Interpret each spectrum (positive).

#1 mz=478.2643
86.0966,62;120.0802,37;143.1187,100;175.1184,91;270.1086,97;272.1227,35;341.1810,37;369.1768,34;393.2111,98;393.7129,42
Fragments with one fitting formula: 86.0966 C5H12N+. Often a marker: 86.0966 (leucine or isoleucine immonium); isomers are possible. Elutes at 3.1 min.

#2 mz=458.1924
119.0493,5 [C8H7O+];120.0804,13;136.0754,100 [C8H10NO+];137.0779,9;166.0861,16 [C9H12NO2+];201.1235,5 [C9H17N2O3+];215.1385,6 [C10H19N2O3+];231.1120,10 [C13H15N2O2+];265.1170,17 [C13H17N2O4+];277.1183,15 [C14H17N2O4+]
[M+H]+ of C23H27N3O7; a weak lead is Tyr-Glu-Phe, NC(Cc1ccc(O)cc1)C(=O)NC(CCC(=O)O)C(=O)NC(Cc1ccccc1)C(=O)O or something close to it. Elutes at 3.1 min.
Structure candidates for C23H27N3O7 [M+H]+, most likely first: Tyr-Glu-Phe, NC(Cc1ccc(O)cc1)C(=O)NC(CCC(=O)O)C(=O)NC(Cc1ccccc1)C(=O)O 0.63; Tyr-Phe-Glu, NC(Cc1ccc(O)cc1)C(=O)NC(Cc1ccccc1)C(=O)NC(CCC(=O)O)C(=O)O 0.04; none of these 0.33

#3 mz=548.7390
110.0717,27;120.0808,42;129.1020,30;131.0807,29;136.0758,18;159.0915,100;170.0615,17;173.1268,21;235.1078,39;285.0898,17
No confident match or formula. Elutes at 3.1 min.

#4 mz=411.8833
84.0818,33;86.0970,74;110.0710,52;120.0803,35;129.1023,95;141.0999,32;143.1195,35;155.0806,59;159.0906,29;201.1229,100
Fragments with one fitting formula: 86.0970 C5H12N+, 84.0818 C5H10N+. Often a marker: 86.0970 (leucine or isoleucine immonium), 84.0818 (lysine or pipecolate immonium); isomers are possible. Elutes at 3.1 min.

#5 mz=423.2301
120.0802,45;129.1024,26 [C6H13N2O+];130.0866,26 [C6H12NO2+];136.0756,29 [C8H10NO+];147.1111,36;159.0912,100 [C10H11N2+];200.1399,28;246.1829,30;274.1150,30;279.1325,30 [C14H19N2O4+]
Tentative composition C25H31N2O4+. This ion alone may not settle the call. Elutes at 3.1 min.

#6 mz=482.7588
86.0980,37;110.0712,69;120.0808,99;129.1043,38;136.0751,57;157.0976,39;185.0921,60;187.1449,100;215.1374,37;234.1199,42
Fragments with one fitting formula: 129.1043 C6H13N2O+, 86.0980 C5H12N+. Often a marker: 86.0980 (leucine or isoleucine immonium); isomers are possible. Elutes at 3.1 min.

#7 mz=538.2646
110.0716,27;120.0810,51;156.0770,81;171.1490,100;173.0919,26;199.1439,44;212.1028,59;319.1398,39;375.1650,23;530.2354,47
No annotation. Elutes at 3.1 min.

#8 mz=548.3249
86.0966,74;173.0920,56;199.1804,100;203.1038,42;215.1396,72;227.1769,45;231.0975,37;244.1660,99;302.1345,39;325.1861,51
Fragments with one fitting formula: 86.0966 C5H12N+. Often a marker: 86.0966 (leucine or isoleucine immonium); isomers are possible. Elutes at 3.1 min.

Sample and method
Organism: Mus musculus
Mass spectrometer: impact
Sample: method: C18 RP-UHPLC, Bruker Maxis Impact, positive mode LC-MS/MS
Tags: GNPS, Metabolomics, mus musculus
Repository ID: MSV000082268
